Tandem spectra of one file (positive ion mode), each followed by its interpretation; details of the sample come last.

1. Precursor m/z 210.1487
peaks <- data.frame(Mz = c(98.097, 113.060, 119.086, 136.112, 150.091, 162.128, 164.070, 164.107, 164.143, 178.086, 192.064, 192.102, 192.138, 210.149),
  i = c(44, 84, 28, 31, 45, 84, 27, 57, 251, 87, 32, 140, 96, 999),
  assignment = c("C6H12N+", "C6H9O2+", "C9H11+", "C9H14N+", "C9H12NO+", "C11H16N+", NA, "C10H14NO+", "C11H18N+", NA, NA, NA, "C12H18NO+", "C12H20NO2+ (precursor)"))
Assignment: Likely formula C12H19NO2 ([M+H]+, ion C12H20NO2+). It comes off at 2.7 min.

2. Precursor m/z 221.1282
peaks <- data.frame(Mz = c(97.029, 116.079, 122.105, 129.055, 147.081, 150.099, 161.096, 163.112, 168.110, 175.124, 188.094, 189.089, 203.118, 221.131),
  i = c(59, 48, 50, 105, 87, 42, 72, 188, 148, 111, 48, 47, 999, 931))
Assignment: Losses from the precursor: H2O to 203.118, CH2O2 to 175.124. Tentative formulas, best first: C12H17N2O2+ 0.95. The first would be C12H16N2O2 as [M+H]+. Under C12H17N2O2+: fragments: 203.118 C12H15N2O+, 175.124 C11H15N2+, 163.112 C11H15O+, 161.096 C11H13O+, 147.081 C10H11O+, 97.029 C5H5O2+. It comes off at 3.1 min.

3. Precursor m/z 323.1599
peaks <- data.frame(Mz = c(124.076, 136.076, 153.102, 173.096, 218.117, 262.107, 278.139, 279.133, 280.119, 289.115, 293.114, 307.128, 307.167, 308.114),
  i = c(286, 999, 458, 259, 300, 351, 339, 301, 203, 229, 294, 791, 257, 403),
  assignment = c("C7H10NO+", "C8H10NO+", "C8H13N2O+", "C12H13O+", "C13H16NO2+", "C14H16NO4+", "C15H20NO4+", NA, "C14H18NO5+", NA, "C14H17N2O5+", "C15H19N2O5+", NA, NA))
Assignment: Best ion formula, uncertain: C16H23N2O5+. This scan alone may not settle the call. It comes off at 3.1 min.

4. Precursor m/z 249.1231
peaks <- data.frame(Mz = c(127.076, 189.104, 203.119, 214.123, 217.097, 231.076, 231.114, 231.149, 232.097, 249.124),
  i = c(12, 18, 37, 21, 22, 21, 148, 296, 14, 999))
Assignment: Composition C13H17N2O3+; not identified further. It comes off at 2.6 min.

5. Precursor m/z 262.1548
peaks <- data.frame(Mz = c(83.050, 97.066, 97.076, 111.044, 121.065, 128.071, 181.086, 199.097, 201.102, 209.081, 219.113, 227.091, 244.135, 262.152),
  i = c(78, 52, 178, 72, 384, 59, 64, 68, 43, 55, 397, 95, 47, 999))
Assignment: By mass alone: 128.071 C6H10NO2+, 121.065 C8H9O+, 111.044 C6H7O2+, 97.076 C5H9N2+. Tentative formulas, best first: C14H20N3O2+ 0.28. It comes off at 2.4 min.

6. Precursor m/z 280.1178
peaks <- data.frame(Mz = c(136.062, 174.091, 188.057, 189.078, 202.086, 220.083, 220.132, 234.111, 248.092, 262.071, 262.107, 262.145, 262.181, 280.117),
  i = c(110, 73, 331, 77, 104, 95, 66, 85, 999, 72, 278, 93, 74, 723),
  assignment = c(NA, "C11H12NO+", NA, NA, "C12H12NO2+", NA, NA, NA, "C13H14NO4+", NA, "C14H16NO4+", NA, NA, "C14H18NO5+ (precursor)"))
Assignment: Likely formula C14H17NO5 ([M+H]+, ion C14H18NO5+). It comes off at 3.1 min.

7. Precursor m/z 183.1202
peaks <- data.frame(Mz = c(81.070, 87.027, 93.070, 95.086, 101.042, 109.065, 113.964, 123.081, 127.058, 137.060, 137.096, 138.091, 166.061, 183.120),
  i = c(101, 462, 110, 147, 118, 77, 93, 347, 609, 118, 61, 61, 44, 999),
  assignment = c("C6H9+", "C4H7S+", "C7H9+", "C7H11+", "C5H9S+", NA, NA, NA, "C7H11S+", NA, NA, NA, NA, "C11H19S+ (precursor)"))
Assignment: Best ion formula, uncertain: C11H19S+. It comes off at 2.6 min.

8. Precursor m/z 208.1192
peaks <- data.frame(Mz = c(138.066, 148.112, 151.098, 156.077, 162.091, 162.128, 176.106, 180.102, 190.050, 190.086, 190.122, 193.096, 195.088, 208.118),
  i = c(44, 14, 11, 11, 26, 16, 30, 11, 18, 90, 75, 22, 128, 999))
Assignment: Best ion formula, uncertain: C9H14N5O+. The call may need more than this one scan. It comes off at 2.9 min.

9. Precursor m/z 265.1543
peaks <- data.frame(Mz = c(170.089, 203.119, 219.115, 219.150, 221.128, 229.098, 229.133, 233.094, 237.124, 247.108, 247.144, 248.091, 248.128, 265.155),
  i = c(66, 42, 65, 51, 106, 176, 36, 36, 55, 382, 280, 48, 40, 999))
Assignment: Best ion formula, uncertain: C14H21N2O3+. The call may need more than this one scan. It comes off at 2.9 min.

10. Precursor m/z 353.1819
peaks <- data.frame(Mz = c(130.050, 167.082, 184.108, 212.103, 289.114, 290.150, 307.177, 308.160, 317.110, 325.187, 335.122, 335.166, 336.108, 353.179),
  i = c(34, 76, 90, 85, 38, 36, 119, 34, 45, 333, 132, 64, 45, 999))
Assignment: Losses from the precursor: CO to 325.187, CH3NO to 308.160, CH2O2 to 307.177. By mass alone: 167.082 C8H11N2O2+, 130.050 C5H8NO3+. It comes off at 2.6 min.

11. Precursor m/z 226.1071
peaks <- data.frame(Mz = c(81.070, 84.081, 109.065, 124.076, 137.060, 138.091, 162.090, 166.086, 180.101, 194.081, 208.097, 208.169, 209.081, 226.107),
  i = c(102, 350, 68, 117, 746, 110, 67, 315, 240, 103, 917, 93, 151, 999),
  assignment = c("C6H9+", "C5H10N+", "C7H9O+", "C7H10NO+", "C8H9O2+", "C8H12NO+", NA, "C9H12NO2+", "C10H14NO2+", "C10H12NO3+", "C11H14NO3+", NA, "C11H13O4+", "C11H16NO4+ (precursor)"))
Assignment: Likely formula C11H15NO4 ([M+H]+, ion C11H16NO4+). It comes off at 3.2 min.

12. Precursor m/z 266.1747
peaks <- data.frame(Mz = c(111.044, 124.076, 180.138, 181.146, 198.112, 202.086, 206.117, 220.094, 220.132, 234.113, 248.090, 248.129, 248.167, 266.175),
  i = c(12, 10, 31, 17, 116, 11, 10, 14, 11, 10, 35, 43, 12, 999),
  assignment = c("C6H7O2+", "C7H10NO+", "C11H18NO+", NA, "C10H16NO3+", NA, "C12H16NO2+", NA, NA, NA, NA, NA, NA, "C15H24NO3+ (precursor)"))
Assignment: Likely formula C15H23NO3 ([M+H]+, ion C15H24NO3+). This scan alone may not settle the call. It comes off at 2.5 min.
Chance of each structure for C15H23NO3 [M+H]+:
- 19% Etilefrine pivalate, CCNCC(O)c1cccc(OC(=O)C(C)(C)C)c1
- 4% COCCCN1CC(C)(C)Oc2ccc(CO)cc21
- 77% none of these

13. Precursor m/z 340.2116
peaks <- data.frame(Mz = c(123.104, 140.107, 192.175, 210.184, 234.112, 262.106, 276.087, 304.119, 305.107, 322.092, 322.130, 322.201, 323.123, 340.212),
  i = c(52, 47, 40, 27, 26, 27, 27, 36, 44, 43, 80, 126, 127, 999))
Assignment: Best ion formula, uncertain: C18H30NO5+. It comes off at 2.8 min.

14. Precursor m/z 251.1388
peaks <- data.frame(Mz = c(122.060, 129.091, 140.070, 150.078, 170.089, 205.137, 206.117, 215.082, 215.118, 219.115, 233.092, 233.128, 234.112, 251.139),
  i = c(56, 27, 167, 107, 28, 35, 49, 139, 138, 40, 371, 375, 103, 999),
  assignment = c("C7H8NO+", "C7H13O2+", "C7H10NO2+", NA, NA, NA, "C12H16NO2+", NA, "C13H15N2O+", NA, NA, "C13H17N2O2+", "C13H16NO3+", "C13H19N2O3+ (precursor)"))
Assignment: Likely formula C13H18N2O3 ([M+H]+, ion C13H19N2O3+). It comes off at 2.8 min.
Chance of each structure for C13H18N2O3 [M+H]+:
- 13% Cladosin C (major tautomer), CC(C)=C1NC(=O)C(C(=N)C=CCC(C)O)=C1O
- 87% none of these

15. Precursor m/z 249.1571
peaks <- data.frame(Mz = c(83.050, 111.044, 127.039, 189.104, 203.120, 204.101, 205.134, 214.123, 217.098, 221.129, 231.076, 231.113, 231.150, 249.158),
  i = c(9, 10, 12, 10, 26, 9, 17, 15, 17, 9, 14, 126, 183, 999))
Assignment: Composition C12H22N2NaO2+; not identified further. Another ion of the same compound would help confirm this. It comes off at 2.5 min.

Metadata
Source given for the study: environmental samples
Mass spectrometer: Q Exactive
Setting: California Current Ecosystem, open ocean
Material: seawater dissolved organic matter
Extract: solid-phase extraction, PPL cartridge
Project: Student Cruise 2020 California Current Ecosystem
Tags: DOM, Ocean, CCE
